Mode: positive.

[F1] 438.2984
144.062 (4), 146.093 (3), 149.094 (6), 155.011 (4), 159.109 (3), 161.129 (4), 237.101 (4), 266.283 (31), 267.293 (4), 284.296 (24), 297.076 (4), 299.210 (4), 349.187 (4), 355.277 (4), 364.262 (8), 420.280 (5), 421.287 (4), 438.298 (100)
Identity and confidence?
Tentatively the lipid LPE O-16:1 (C21H44NO6P, [M+H]+). It comes off at 4.5 min.
Annotated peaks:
  438.298 = precursor
  364.262 = C18H39NO4P+ loss of C3H6O2
  284.296 = C18H38NO+ loss of C3H7O5P
  266.283 = C18H36N+ loss of C3H9O6P
  149.094 = C10H13O+

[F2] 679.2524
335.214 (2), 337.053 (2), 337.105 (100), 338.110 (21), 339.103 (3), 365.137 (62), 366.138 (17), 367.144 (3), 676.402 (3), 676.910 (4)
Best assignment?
Best ion formula, uncertain: C38H40NaO10+. Another ion of the same compound would help confirm this. It comes off at 4.5 min.

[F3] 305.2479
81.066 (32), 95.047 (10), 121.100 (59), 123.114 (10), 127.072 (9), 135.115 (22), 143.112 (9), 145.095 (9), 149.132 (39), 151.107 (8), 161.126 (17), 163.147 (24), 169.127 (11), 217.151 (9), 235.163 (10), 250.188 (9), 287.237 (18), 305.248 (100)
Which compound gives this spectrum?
Composition C20H33O2+; not identified further. It comes off at 4.5 min.

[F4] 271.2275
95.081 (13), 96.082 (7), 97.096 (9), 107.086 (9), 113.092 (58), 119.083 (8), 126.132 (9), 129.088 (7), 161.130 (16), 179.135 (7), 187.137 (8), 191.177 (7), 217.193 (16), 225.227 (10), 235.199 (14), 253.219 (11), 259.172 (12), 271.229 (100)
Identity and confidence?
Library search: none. No confident formula. It comes off at 4.5 min.

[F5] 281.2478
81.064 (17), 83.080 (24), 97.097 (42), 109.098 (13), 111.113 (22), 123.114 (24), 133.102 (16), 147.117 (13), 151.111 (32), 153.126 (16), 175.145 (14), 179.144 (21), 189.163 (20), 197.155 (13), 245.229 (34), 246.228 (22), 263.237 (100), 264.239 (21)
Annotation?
Composition C18H33O2+; not identified further. It comes off at 4.5 min.

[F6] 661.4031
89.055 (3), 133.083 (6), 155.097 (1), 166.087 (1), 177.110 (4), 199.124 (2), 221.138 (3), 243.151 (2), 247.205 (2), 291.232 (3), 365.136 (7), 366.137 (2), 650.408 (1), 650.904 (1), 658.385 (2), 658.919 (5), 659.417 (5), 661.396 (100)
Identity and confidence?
Best ion formula, uncertain: C30H61O15+. It comes off at 4.6 min.

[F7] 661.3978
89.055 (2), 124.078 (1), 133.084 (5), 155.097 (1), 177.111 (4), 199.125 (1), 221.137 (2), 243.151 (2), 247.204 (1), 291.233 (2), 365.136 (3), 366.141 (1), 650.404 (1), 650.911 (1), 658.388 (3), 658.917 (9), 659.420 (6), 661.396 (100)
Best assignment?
Best ion formula, uncertain: C30H61O15+. It comes off at 4.6 min.

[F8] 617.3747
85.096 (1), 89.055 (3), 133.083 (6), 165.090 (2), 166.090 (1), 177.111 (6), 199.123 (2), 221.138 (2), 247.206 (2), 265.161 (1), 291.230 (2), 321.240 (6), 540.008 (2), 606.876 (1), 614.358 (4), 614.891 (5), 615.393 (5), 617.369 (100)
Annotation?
Best ion formula, uncertain: C28H57O14+. A better scan would help confirm this. It comes off at 4.6 min.

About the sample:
Sample origin: Homo sapiens
Instrument: maXis
Study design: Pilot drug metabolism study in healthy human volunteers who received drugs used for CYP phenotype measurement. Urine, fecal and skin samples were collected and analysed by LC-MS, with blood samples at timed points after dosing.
Clinical group: healthy
Material: feces
Data set: DrugMetabolism
